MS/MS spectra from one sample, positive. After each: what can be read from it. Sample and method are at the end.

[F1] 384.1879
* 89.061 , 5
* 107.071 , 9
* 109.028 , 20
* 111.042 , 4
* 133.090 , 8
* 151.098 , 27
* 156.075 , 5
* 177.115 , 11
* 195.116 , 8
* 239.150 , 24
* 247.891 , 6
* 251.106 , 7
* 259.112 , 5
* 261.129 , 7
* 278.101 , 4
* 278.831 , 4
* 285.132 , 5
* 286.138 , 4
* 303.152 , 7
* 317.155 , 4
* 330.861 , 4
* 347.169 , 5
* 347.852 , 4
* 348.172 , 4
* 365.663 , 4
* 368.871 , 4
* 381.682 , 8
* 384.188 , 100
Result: Unassigned. RT = 2.9 min

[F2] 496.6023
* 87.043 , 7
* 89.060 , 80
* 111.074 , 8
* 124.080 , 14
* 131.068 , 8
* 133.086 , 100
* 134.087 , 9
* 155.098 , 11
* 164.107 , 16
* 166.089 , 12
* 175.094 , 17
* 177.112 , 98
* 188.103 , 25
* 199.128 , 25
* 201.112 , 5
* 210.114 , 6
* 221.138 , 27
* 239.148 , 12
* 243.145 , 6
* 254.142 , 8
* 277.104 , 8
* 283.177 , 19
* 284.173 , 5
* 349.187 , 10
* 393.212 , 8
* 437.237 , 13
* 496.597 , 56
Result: Not annotated. RT = 3.8 min

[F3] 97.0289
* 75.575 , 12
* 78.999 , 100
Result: Ion formula probably C5H5O2+. This scan alone may not settle the call. RT = 5.3 min

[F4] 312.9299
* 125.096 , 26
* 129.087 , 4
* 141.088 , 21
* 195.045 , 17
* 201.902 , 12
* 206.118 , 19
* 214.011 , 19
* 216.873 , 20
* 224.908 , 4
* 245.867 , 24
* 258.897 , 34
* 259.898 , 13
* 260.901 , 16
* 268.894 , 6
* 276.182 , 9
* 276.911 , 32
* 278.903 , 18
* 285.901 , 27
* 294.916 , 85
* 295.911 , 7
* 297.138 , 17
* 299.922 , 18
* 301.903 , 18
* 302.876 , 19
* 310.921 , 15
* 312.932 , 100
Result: Mass differences fit 2 H2O to 276.911, 3 H2O to 258.897. RT = 4.2 min

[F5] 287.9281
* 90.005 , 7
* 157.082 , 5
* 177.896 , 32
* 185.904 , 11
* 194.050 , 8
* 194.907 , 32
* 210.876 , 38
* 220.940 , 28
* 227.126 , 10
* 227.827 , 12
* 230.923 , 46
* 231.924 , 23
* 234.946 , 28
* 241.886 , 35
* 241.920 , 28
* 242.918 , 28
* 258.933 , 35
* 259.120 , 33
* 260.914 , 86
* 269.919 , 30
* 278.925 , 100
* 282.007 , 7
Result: Mass differences fit H2O to 269.919, C2H6O to 241.886. RT = 1.1 min

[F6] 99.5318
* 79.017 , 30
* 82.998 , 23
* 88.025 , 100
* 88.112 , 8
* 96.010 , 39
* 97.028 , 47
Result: No annotation. RT = 0.8 min

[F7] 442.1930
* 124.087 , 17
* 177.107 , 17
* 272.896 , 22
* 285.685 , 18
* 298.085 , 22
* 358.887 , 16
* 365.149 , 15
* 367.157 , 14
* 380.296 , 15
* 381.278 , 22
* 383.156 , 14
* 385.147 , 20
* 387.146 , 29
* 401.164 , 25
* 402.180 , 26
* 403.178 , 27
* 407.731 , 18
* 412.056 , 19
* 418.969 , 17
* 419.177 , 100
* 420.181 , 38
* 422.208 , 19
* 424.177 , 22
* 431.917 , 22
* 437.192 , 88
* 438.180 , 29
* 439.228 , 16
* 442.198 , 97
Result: Mass differences fit C2H5NO2 to 367.157. RT = 6.2 min

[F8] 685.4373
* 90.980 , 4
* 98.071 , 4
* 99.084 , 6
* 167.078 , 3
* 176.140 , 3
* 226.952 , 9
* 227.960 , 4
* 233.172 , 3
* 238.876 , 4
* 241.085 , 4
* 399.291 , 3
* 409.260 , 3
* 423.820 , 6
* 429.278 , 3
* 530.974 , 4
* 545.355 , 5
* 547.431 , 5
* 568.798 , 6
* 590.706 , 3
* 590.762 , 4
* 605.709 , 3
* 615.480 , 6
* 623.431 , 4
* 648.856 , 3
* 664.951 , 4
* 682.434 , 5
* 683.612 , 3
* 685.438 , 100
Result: Ion formula probably C42H63NaO4P+. Another ion of the same compound would help confirm this. RT = 9.7 min

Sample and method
Organism or sample type: Homo sapiens
Acquired on: maXis
Material: facial skin swab
Clinical group: healthy
Extract: ethanol-water 1:1
Method: C18 reverse phase, ESI positive, maXis
Dataset: Shiseido skin samples
